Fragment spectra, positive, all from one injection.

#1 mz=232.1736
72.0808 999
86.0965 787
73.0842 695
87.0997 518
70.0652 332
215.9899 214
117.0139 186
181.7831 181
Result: Tentatively ValylIsoleucine, CCC(C)C(NC(=O)C(N)C(C)C)C(=O)O or a related isomer (C11H22N2O3, [M+H]+). Class: Carboxylic acids and derivatives. The selected precursor is its M+1 isotope peak. Confidence 0.51. It comes off at 866 s. Energy setting: 50.

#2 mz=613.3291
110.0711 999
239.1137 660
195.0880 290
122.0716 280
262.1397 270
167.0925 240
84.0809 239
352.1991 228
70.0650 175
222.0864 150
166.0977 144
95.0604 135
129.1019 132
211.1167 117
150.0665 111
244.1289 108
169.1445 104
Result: Ion C26H45N8O9+, likely [M+H]+ of C26H44N8O9; structure open. Class: Polypeptides. Confidence 0.90. It comes off at 871 s. Energy setting: 50.
Peak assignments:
  70.0650 C4H8N+
  84.0809 C5H10N+
  95.0604 C5H7N2+
  110.0711 C5H8N3+
  122.0716 C6H8N3+
  129.1019 C6H13N2O+
  150.0665 C7H8N3O+
  166.0977 C8H12N3O+
  167.0925 C7H11N4O+
  169.1445 C8H17N4+
  195.0880 C8H11N4O2+
  211.1167 C8H19O6+
  222.0864 C10H12N3O3+
  239.1137 C10H15N4O3+
  244.1289 C10H18N3O4+
  262.1397 C10H20N3O5+
  352.1991 C18H28N2O5+•

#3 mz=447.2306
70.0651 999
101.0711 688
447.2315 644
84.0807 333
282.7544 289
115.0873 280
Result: Ion C16H31N8O7+, likely [M+H]+ of C16H30N8O7; structure open. A better scan would help confirm this. Confidence 0.78. It comes off at 870 s. Energy setting: 50.
Peak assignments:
  70.0651 C4H8N+
  84.0807 C5H10N+
  101.0711 C4H9N2O+
  115.0873 C5H11N2O+
  447.2315 precursor

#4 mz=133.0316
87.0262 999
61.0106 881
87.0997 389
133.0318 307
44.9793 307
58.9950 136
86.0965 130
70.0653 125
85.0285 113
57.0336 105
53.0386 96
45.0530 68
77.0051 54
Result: Losses from the precursor: CH2O2 to 87.0262. By mass alone: 85.0285 C4H5O2+, 57.0336 C3H5O+, 53.0386 C4H5+. The spectrum may be mixed. It comes off at 871 s. Energy setting: 50.

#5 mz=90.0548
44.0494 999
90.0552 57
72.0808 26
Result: Tentatively Alanine, CC(N)C(=O)O (C3H7NO2, [M+H]+). Class: Carboxylic acids and derivatives. Confidence 0.51. It comes off at 867 s. Energy setting: 50.
Peak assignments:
  44.0494 C2H6N+ (CH2O2 lost)
  90.0552 precursor
Possible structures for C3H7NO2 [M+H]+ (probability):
  Alanine, CC(N)C(=O)O: 51%
  Sarcosine, CNCC(=O)O: 13%
  none of these: 36%

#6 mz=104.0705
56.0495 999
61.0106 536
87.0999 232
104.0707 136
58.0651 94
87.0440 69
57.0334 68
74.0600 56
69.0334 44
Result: Ion C4H10NO2+, likely [M+H]+ of C4H9NO2; structure open. Confidence 0.86. It comes off at 868 s. Energy setting: 50.
Peak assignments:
  56.0495 C3H6N+ (CH4O2 lost)
  57.0334 C3H5O+ (CH5NO lost)
  58.0651 C3H8N+ (CH2O2 lost)
  69.0334 C4H5O+ (H2O + NH3 lost)
  74.0600 C3H8NO+ (CH2O lost)
  87.0440 C4H7O2+ (NH3 lost)
  104.0707 precursor
Possible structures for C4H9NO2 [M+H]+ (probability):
  (3-aminooxetan-3-yl)methanol, NC1(CO)COC1: 11%
  none of these: 89%

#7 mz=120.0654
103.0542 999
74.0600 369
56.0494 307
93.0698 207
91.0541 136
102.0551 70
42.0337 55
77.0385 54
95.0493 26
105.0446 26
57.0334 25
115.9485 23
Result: The ion is C4H10NO3+. It comes off at 871 s. Energy setting: 50.

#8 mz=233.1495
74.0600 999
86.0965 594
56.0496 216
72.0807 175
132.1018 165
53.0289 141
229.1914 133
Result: Ion C10H21N2O4+, likely [M+H]+ of C10H20N2O4; structure open. Class: Carboxylic acids and derivatives. Confidence 0.95. It comes off at 868 s. Energy setting: 50.
Peak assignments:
  56.0496 C3H6N+
  72.0807 C4H10N+
  74.0600 C3H8NO+
  86.0965 C5H12N+
  132.1018 C6H14NO2+
Possible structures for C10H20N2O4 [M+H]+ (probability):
  Threonylleucine, CC(C)CC(NC(=O)C(N)C(C)O)C(=O)O: 30%
  Thr-Ile, CCC(C)C(NC(=O)C(N)C(C)O)C(=O)O: 10%
  none of these: 60%

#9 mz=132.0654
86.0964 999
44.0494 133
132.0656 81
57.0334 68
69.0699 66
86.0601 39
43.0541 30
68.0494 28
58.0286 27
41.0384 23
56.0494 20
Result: The ion is C5H10NO3+. Some main peaks are unassigned, so the spectrum may be mixed. The spectrum may be mixed. It comes off at 867 s. Energy setting: 50.

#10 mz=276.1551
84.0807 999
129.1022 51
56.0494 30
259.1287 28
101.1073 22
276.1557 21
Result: Tentatively lysylglutamic acid, NCCCCC(N)C(=O)NC(CCC(=O)O)C(=O)O or a related isomer (C11H21N3O5, [M+H]+). Class: Carboxylic acids and derivatives. Confidence 0.54. It comes off at 870 s. Energy setting: 50.
Peak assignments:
  84.0807 C5H10N+
  129.1022 C6H13N2O+
  276.1557 precursor
Possible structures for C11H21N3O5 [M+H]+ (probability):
  lysylglutamic acid, NCCCCC(N)C(=O)NC(CCC(=O)O)C(=O)O: 54%
  gamma-Glutamyllysine, NCCCCC(NC(=O)CCC(N)C(=O)O)C(=O)O: 3%
  none of these: 43%

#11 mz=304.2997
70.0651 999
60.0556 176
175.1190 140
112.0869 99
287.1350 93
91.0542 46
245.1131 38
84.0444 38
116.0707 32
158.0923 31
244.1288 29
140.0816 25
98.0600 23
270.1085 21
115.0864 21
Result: Tentatively Benzododecinium, CCCCCCCCCCCC[N+](C)(C)Cc1ccccc1 or a related isomer (C21H38N, [M]+). Confidence 0.68. The spectrum may be mixed. It comes off at 871 s. Energy setting: 50.
Peak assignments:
  70.0651 C4H8N+
  91.0542 C7H7+
Possible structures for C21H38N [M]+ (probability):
  Benzododecinium, CCCCCCCCCCCC[N+](C)(C)Cc1ccccc1: 68%
  none of these: 32%

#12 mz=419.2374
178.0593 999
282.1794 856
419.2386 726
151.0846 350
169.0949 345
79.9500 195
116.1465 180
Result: Ion C18H32N6NaO4+, likely [M+Na]+ of C18H32N6O4; structure open. Class: Polypeptides. Confidence 0.97. It comes off at 866 s. Energy setting: 50.
Peak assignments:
  151.0846 C6H12N2NaO+
  169.0949 C6H14N2NaO2+
  178.0593 C6H9N3NaO2+
  419.2386 precursor
Possible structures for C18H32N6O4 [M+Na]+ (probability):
  CCC(C)C(NC(=O)C(N)CCCCN)C(=O)NC(Cc1cnc[nH]1)C(=O)O: 7%
  CC(C)CC(N)C(=O)NC(CCCCN)C(=O)NC(Cc1cnc[nH]1)C(=O)O: 4%
  CC(C)CC(NC(=O)C(N)CCCCN)C(=O)NC(Cc1cnc[nH]1)C(=O)O: 3%
  none of these: 86%

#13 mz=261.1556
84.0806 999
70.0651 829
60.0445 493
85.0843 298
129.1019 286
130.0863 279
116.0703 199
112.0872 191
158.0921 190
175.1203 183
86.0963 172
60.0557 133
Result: By mass alone: 158.0921 C6H12N3O2+, 130.0863 C6H12NO2+, 129.1019 C6H13N2O+, 116.0703 C5H10NO2+, 112.0872 C5H10N3+, 86.0963 C5H12N+, 84.0806 C5H10N+, 70.0651 C4H8N+, 60.0445 C2H6NO+. It comes off at 868 s. Energy setting: 50.

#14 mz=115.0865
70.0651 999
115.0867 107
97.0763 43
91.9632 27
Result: The ion is C5H11N2O+. Class: Carboxylic acids and derivatives. Confidence 1.00. It comes off at 866 s. Energy setting: 50.
Peak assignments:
  70.0651 C4H8N+ (CH3NO lost)
  97.0763 C5H9N2+ (H2O lost)
  115.0867 precursor
Possible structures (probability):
  Ornithine, NCCCC(N)C(=O)O as [M+H-H2O]+: 30%
  prolinamide, NC(=O)C1CCCN1 as [M+H]+: 7%
  3-aminopiperidin-2-one, NC1CCCNC1=O as [M+H]+: 4%
  none of these: 59%

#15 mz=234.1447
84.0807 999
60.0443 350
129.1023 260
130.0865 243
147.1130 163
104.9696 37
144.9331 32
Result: Likely Seryl-lysine, NCCCCC(NC(=O)C(N)CO)C(=O)O or a close isomer (C9H19N3O4, [M+H]+). Class: Carboxylic acids and derivatives. Confidence 0.78. It comes off at 870 s. Energy setting: 50.
Peak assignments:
  60.0443 C2H6NO+
  84.0807 C5H10N+
  129.1023 C6H13N2O+
  130.0865 C6H12NO2+
  147.1130 C6H15N2O2+ (C3H5NO2 lost)
Possible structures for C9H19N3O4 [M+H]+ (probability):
  Seryl-lysine, NCCCCC(NC(=O)C(N)CO)C(=O)O: 78%
  none of these: 22%

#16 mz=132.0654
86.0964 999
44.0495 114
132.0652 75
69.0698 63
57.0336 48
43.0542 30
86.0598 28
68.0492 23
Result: The ion is C5H10NO3+. Some main peaks are unassigned, so the spectrum may be mixed. The spectrum may be mixed. It comes off at 871 s. Energy setting: 50.

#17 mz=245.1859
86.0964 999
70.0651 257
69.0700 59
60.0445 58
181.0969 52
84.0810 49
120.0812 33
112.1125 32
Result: Tentatively H-Leu-Ile-OH, CCC(C)C(NC(=O)C(N)CC(C)C)C(=O)O or a related isomer (C12H24N2O3, [M+H]+). Class: Carboxylic acids and derivatives. Confidence 0.57. It comes off at 868 s. Energy setting: 50.
Peak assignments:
  60.0445 C2H6NO+
  69.0700 C5H9+
  70.0651 C4H8N+
  84.0810 C5H10N+
  86.0964 C5H12N+

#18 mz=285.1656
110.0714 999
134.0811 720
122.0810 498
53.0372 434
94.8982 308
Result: Ion formula probably C10H25N2O7+. A better scan would help confirm this. It comes off at 869 s. Energy setting: 50.

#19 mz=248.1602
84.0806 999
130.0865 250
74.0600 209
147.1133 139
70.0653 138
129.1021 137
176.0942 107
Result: Likely Thr-Lys, CC(O)C(N)C(=O)NC(CCCCN)C(=O)O or a close isomer (C10H21N3O4, [M+H]+). Class: Carboxylic acids and derivatives. Confidence 0.73. It comes off at 869 s. Energy setting: 50.
Peak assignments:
  70.0653 C4H8N+
  74.0600 C3H8NO+
  84.0806 C5H10N+
  129.1021 C6H13N2O+
  130.0865 C6H12NO2+
  147.1133 C6H15N2O2+
  176.0942 C10H12N2O+•
Possible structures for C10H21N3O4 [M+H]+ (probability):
  Thr-Lys, CC(O)C(N)C(=O)NC(CCCCN)C(=O)O: 73%
  none of these: 27%

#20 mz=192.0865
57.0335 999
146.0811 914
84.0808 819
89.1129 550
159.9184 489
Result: Ion C7H14NO5+, likely [M+H]+ of C7H13NO5; structure open. Confidence 0.72. It comes off at 868 s. Energy setting: 50.
Peak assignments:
  57.0335 C3H5O+
  84.0808 C5H10N+
  146.0811 C6H12NO3+ (CH2O2 lost)
Possible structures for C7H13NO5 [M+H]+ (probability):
  C[N+](C)([O-])C(CCC(=O)O)C(=O)O (in silico): 7%
  4-amino-2-ethyl-2-hydroxypentanedioic acid, CCC(O)(CC(N)C(=O)O)C(=O)O: 5%
  none of these: 88%

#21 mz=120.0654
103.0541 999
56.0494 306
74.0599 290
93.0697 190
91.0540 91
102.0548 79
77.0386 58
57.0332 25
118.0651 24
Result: The ion is C4H10NO3+. It comes off at 867 s. Energy setting: 50.

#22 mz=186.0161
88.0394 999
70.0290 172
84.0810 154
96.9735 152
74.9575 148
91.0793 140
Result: Likely O-phosphoserine, NC(COP(=O)(O)O)C(=O)O (C3H8NO6P, [M+H]+). A better scan would help confirm this. Confidence 0.79. It comes off at 868 s. Energy setting: 50.
Peak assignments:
  70.0290 C3H4NO+
  88.0394 C3H6NO2+ (H3PO4 lost)
Possible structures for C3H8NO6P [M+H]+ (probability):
  O-phosphoserine, NC(COP(=O)(O)O)C(=O)O: 79%
  none of these: 21%

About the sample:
Organism: Escherichia coli
Instrument: Thermo Orbitrap Exploris 240
Material: culture supernatant
Time: 4 h
Dose: 4x MIC
Strain: clinical isolate
Data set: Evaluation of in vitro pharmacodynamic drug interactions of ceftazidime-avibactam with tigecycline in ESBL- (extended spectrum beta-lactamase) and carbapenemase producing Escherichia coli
